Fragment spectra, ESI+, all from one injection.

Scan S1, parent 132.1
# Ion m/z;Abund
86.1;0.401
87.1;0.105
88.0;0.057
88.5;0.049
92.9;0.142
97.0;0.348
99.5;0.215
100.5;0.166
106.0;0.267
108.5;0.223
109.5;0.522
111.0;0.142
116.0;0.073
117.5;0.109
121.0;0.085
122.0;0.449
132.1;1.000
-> The ion is C6H14NO2+. A better scan would help confirm this. It comes off at 13.6 min.

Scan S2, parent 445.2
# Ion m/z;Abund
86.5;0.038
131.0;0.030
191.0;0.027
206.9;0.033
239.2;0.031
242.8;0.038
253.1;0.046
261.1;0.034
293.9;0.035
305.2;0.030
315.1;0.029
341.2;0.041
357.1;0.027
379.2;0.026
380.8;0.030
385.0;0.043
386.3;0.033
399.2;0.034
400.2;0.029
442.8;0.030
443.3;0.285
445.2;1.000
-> Ion formula probably C29H33O4+. May be an in-source fragment. It comes off at 13.7 min.

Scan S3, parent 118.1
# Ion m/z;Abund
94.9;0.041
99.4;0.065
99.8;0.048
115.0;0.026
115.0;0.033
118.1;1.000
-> Ion formula probably C5H12NO2+. A better scan would help confirm this. It comes off at 13.7 min.

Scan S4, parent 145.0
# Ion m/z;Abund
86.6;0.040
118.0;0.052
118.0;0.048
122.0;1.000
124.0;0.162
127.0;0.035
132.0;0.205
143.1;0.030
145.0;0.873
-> Reads as inorganic or metal-containing ion. A better scan would help confirm this. It comes off at 13.7 min.

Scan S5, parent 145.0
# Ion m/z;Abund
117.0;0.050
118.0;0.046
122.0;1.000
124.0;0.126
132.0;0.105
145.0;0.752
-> Reads as inorganic or metal-containing ion. A better scan would help confirm this. It comes off at 13.7 min.

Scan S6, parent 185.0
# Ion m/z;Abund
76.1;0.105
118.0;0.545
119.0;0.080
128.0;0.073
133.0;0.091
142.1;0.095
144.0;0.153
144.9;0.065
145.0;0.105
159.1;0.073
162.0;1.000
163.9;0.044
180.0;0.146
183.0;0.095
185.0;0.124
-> Reads as inorganic or metal-containing ion. A better scan would help confirm this. It comes off at 13.8 min.

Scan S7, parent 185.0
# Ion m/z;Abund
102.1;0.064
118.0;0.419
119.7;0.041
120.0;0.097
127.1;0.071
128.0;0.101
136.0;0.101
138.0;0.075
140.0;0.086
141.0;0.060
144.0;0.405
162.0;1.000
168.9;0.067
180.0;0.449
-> Reads as inorganic or metal-containing ion. A better scan would help confirm this. It comes off at 13.8 min.

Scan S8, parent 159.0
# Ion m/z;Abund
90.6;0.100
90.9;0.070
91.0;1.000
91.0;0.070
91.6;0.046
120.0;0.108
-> Reads as salt cluster ion (C2H2O4Na3+). A better scan would help confirm this. It comes off at 14.0 min.

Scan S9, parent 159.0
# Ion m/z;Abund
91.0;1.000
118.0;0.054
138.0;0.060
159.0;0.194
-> Reads as salt cluster ion (C2H2O4Na3+). A better scan would help confirm this. It comes off at 14.0 min.

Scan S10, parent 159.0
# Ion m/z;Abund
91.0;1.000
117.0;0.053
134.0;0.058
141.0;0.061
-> Reads as salt cluster ion (C2H2O4Na3+). A better scan would help confirm this. It comes off at 14.1 min.

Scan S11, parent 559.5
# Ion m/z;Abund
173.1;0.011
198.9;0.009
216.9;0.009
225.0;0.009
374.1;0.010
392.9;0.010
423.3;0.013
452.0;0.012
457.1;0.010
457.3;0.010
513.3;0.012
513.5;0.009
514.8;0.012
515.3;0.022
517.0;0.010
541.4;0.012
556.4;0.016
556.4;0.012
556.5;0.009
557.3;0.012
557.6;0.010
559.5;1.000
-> The ion is C34H68N2NaO2+. This ion alone may not settle the call. It comes off at 14.2 min.

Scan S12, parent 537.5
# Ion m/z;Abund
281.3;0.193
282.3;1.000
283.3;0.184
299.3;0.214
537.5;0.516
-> Tentatively N-[2-(hexadecanoylamino)ethyl]hexadecanamide, CCCCCCCCCCCCCCCC(=O)NCCNC(=O)CCCCCCCCCCCCCCC or a related isomer (C34H68N2O2, [M+H]+). A better scan would help confirm this. It comes off at 14.2 min.
Chance of each structure for C34H68N2O2 [M+H]+: N-[2-(hexadecanoylamino)ethyl]hexadecanamide, CCCCCCCCCCCCCCCC(=O)NCCNC(=O)CCCCCCCCCCCCCCC 0.54; not listed 0.46

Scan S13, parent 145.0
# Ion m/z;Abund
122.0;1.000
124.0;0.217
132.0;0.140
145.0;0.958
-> Reads as inorganic or metal-containing ion. A better scan would help confirm this. It comes off at 14.3 min.

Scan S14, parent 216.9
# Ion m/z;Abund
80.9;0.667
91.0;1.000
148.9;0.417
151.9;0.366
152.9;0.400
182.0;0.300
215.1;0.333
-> Reads as salt cluster ion (C2O2ClF3Na3+). A better scan would help confirm this. It comes off at 14.3 min.

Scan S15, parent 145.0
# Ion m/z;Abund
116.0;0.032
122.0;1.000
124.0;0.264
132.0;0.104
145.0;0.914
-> Reads as inorganic or metal-containing ion. A better scan would help confirm this. It comes off at 14.3 min.

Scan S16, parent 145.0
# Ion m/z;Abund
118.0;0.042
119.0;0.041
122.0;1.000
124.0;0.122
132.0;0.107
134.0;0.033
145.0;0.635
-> Reads as inorganic or metal-containing ion. A better scan would help confirm this. It comes off at 14.3 min.

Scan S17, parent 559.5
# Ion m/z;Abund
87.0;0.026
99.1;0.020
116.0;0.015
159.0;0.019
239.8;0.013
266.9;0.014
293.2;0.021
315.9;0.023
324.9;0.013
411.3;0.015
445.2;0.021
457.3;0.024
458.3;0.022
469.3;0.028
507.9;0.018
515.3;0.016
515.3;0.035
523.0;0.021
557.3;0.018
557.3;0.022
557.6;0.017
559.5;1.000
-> The ion is C34H68N2NaO2+. This ion alone may not settle the call. It comes off at 14.4 min.

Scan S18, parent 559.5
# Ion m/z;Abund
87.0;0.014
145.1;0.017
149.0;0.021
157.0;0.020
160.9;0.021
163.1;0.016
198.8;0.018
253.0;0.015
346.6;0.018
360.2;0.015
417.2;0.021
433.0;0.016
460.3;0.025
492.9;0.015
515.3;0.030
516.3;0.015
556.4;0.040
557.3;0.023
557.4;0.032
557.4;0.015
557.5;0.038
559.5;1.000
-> The ion is C34H68N2NaO2+. This ion alone may not settle the call. It comes off at 14.4 min.

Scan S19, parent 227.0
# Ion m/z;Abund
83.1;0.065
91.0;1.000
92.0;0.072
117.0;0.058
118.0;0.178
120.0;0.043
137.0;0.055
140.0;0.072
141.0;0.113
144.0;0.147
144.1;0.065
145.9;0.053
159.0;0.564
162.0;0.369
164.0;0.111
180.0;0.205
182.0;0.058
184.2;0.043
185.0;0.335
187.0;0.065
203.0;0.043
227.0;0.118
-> Reads as inorganic or metal-containing ion. A better scan would help confirm this. It comes off at 14.5 min.

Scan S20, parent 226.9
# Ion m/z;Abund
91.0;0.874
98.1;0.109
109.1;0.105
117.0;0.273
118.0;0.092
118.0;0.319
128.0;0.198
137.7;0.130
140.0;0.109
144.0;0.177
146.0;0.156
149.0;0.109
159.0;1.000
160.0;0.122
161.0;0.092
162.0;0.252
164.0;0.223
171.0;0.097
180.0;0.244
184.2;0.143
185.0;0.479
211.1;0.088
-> Reads as inorganic or metal-containing ion. A better scan would help confirm this. It comes off at 14.5 min.

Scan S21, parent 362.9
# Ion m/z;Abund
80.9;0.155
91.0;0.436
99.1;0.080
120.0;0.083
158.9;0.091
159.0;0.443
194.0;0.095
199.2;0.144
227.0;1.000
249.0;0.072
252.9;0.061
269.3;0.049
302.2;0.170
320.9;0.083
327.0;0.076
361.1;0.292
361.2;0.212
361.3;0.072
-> Reads as inorganic or metal-containing ion. A better scan would help confirm this. It comes off at 14.6 min.

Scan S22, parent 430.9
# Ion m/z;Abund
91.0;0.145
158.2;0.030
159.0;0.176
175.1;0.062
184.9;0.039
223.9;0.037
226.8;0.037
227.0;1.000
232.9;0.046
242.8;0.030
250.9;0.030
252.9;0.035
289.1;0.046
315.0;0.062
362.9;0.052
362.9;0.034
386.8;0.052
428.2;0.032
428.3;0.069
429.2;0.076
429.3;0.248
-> Reads as inorganic or metal-containing ion. A better scan would help confirm this. It comes off at 14.6 min.

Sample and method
MS platform: maXis
Study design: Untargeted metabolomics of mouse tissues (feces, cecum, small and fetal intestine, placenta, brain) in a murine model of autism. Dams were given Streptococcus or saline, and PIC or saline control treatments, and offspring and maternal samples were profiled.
This injection: run type: blank
Study: CalTech murine model autism study
Accession: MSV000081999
